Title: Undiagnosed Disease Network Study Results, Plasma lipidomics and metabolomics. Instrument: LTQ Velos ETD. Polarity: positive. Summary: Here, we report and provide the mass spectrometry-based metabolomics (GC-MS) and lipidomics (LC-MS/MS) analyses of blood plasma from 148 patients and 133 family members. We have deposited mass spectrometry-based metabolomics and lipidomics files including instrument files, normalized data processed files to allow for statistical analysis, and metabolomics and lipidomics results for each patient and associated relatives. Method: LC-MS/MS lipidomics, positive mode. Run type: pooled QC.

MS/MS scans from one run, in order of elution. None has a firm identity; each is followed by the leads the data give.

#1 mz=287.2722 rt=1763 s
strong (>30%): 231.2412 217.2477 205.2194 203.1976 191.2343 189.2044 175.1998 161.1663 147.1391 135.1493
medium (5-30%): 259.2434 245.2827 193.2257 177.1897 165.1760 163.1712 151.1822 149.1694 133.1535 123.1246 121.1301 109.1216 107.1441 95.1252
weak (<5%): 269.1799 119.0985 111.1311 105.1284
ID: Composition C21H35+; not identified further. This scan alone may not settle the call. Some main peaks are unassigned, so the spectrum may be mixed.

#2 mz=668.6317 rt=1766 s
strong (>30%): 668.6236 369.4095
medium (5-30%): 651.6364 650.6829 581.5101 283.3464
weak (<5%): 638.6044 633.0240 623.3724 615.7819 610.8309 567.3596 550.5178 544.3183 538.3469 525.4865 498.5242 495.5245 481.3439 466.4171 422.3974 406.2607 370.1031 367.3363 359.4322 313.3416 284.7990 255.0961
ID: Tentative composition C45H82NO2+.
Fragment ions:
  369.4095 C25H53O+

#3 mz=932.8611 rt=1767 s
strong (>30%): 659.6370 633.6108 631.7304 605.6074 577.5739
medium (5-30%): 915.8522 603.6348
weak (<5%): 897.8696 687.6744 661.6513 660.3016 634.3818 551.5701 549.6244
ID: Tentative composition C59H114NO6+.

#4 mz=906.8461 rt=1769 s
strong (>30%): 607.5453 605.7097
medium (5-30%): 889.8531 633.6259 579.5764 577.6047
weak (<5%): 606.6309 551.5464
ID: Tentative composition C57H112NO6+.

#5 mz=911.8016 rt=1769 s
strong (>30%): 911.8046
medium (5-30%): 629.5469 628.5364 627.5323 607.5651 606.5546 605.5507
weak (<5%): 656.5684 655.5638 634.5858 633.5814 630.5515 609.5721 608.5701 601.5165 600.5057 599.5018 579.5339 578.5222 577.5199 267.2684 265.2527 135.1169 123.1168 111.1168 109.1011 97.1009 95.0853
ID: Ion C57H108NaO6+, likely [M+Na]+ of C57H108O6; structure open. Class: Glycerolipids.
Fragment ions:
  95.0853 C7H11+
  97.1009 C7H13+
  109.1011 C8H13+
  123.1168 C9H15+
  265.2527 C18H33O+
  267.2684 C18H35O+
  577.5199 C37H69O4+
  579.5339 C37H71O4+
  599.5018 C37H68NaO4+
  605.5507 C39H73O4+
  627.5323 C39H72NaO4+
  633.5814 C41H77O4+
  655.5638 C41H76NaO4+
  911.8046 C57H108NaO6+ precursor

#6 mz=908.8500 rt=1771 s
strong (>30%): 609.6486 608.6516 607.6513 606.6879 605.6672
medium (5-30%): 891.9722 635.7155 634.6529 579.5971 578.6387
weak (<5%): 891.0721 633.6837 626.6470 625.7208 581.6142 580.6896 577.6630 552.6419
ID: Composition C57H112NO6+; not identified further. What was isolated is the M+2 isotope of that ion.

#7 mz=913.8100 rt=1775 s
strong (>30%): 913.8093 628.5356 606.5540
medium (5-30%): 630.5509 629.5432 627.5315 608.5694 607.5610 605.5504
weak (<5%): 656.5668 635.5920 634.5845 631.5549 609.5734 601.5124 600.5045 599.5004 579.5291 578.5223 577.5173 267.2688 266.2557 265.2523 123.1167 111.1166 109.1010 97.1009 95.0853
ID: Tentative composition C57H108NaO6+. What was isolated is the M+2 isotope of that ion.

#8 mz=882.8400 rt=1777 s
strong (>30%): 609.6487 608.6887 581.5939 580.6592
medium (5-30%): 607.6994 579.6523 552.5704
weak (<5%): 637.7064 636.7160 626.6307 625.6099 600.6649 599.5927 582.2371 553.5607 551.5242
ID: Tentative composition C55H110NO6+. What was isolated is the M+2 isotope of that ion.

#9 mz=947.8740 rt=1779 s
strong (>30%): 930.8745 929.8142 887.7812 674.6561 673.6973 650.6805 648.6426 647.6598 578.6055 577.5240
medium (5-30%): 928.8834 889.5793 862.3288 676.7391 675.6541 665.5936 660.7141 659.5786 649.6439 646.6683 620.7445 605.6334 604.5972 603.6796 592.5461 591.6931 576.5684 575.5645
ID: Tentative composition C59H115N2O6+. This scan alone may not settle the call.

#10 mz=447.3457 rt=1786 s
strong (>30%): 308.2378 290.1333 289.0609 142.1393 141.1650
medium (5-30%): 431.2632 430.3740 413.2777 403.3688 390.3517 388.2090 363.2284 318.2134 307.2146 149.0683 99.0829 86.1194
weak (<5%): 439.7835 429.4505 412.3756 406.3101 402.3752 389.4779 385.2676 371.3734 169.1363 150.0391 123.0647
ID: Tentative composition C28H47O4+. Some main peaks are unassigned, so the spectrum may be mixed.

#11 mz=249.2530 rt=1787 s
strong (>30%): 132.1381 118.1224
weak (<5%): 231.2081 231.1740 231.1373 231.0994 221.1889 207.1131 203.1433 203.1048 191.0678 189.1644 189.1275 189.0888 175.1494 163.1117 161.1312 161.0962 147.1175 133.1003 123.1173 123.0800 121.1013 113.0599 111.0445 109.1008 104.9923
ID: By mass alone: 132.1381 C7H18NO+, 118.1224 C6H16NO+. No formula scored well. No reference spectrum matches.

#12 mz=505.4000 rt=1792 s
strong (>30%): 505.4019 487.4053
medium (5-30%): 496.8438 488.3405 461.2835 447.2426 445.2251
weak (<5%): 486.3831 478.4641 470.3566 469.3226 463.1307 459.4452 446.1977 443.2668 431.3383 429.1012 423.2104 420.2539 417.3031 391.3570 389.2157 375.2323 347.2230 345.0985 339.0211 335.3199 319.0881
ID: Tentative composition C30H53N2O4+. This scan alone may not settle the call.

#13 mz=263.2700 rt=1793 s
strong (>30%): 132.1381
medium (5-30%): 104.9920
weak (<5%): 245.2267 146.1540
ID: Tentative composition C14H35N2O2+.
Fragment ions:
  132.1381 C7H18NO+

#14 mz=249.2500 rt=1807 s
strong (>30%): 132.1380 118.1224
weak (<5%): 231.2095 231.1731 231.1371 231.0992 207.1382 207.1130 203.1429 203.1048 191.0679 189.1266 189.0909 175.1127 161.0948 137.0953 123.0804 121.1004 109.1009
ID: No formula scored well. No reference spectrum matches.

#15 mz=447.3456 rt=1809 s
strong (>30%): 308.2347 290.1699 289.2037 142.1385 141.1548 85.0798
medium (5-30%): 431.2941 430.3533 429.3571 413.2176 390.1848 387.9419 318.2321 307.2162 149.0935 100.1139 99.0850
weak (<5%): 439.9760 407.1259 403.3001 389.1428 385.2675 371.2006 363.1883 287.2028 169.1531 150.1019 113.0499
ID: Tentative composition C28H47O4+. This scan alone may not settle the call. Some main peaks are unassigned, so the spectrum may be mixed.

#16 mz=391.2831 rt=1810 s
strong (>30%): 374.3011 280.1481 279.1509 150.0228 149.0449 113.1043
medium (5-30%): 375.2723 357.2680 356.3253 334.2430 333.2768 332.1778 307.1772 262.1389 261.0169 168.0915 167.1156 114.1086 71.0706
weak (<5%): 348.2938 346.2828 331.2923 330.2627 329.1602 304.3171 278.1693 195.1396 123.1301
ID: Composition C24H39O4+; not identified further. This scan alone may not settle the call. Some main peaks are unassigned, so the spectrum may be mixed.

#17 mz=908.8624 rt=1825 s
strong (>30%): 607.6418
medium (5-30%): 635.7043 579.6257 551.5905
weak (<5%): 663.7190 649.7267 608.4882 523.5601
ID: Composition C57H114NO6+; not identified further. This scan alone may not settle the call.

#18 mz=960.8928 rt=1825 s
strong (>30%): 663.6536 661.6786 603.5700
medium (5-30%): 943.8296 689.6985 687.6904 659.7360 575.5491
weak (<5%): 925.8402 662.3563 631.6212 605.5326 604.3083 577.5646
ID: Tentative composition C61H118NO6+.

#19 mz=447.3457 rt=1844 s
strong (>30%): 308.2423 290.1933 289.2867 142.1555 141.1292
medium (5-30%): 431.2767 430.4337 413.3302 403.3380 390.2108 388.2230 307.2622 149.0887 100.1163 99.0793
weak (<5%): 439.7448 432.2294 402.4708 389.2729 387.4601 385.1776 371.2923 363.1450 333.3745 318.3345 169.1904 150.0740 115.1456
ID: Tentative composition C28H47O4+. Some main peaks are unassigned, so the spectrum may be mixed.
